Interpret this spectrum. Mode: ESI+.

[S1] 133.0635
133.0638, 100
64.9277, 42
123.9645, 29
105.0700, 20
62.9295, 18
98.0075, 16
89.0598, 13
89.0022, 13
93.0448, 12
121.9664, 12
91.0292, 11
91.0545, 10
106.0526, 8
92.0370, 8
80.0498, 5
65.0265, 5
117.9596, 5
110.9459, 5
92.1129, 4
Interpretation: Losses from the precursor: HCN to 106.0526. Small ions: 105.0700 C8H9+, 93.0448 C5H5N2+, 91.0545 C7H7+, 91.0292 C5H3N2+. Formula: undetermined. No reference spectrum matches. RT 625 s.

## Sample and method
Acquired on: Q Exactive
Study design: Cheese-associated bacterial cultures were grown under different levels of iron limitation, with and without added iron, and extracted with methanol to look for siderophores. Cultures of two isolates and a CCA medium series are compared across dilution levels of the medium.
Run type: standard
Treatment: iron added
Data set: Cheese culture extracts 20190516
